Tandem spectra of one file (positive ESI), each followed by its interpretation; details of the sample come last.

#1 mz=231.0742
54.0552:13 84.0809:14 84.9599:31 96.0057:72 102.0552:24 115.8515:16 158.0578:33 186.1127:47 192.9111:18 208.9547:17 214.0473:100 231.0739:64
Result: Likely Kynurenine, Nc1ccccc1C(=O)CC(N)C(=O)O (C10H12N2O3, [M+Na]+). Confidence 0.81. Retention 0.6 min.
Ranked candidates for C10H12N2O3 [M+Na]+: 0.81 Kynurenine, Nc1ccccc1C(=O)CC(N)C(=O)O | 0.19 other
Annotated peaks: 84.0809 = C5H10N+ | 96.0057 = C2H3NNaO2+ | 102.0552 = C4H8NO2+ | 158.0578 = C8H9NNaO+ loss of C2H3NO2 | 214.0473 = C10H9NNaO3+ loss of NH3 | 231.0739 = precursor

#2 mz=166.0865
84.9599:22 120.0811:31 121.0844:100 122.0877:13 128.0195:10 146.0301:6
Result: Composition C9H12NO2+; not identified further. Much of the strong signal is not assigned to this ion. Retention 0.6 min.

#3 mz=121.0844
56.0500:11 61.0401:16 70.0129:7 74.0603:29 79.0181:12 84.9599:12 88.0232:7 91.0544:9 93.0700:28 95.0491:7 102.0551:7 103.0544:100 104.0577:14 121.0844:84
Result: Composition C8H10N+; not identified further. The selected precursor is its M+1 isotope peak. Confidence 0.97. Retention 0.6 min.

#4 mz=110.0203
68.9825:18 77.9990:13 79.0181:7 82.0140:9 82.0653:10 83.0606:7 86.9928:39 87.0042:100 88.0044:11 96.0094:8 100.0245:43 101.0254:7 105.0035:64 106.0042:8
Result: Likely magnesium adduct ion: MgC2H4N3O+. Confidence 0.65. Retention 0.6 min.

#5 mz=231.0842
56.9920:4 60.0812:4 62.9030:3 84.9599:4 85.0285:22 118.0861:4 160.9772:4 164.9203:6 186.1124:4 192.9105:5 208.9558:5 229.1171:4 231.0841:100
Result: Ion formula probably C8H16NaO6+. This scan alone may not settle the call. Retention 0.6 min.

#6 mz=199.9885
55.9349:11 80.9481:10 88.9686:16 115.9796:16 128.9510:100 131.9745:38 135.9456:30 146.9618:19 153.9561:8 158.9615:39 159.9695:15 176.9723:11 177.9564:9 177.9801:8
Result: Reads as inorganic or metal-containing ion. Confidence 0.80. Retention 0.6 min.

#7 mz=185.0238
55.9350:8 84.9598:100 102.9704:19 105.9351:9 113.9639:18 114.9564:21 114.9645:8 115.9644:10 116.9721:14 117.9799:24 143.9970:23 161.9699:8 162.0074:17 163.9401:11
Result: Reads as inorganic or metal-containing ion. Confidence 0.80. Retention 0.6 min.

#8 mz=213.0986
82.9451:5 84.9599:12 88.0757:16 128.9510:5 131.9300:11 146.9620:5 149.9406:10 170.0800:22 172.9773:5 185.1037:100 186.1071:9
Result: [M+H]+ of C8H12N4O3; best candidate, uncertain: CN(C=O)c1c(N)n(C)c(=O)n(C)c1=O. Confidence 0.65. Retention 0.7 min.
Ranked candidates for C8H12N4O3 [M+H]+: 0.65 CN(C=O)c1c(N)n(C)c(=O)n(C)c1=O | 0.35 other
Annotated peaks: 88.0757 = C4H10NO+ | 170.0800 = C6H10N4O2+• | 185.1037 = C7H13N4O2+ loss of CO

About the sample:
Source: Homo sapiens
Instrument: Q Exactive
Material: serum
Project: U19 T1000 Serum Untargeted Metabolomics
MassIVE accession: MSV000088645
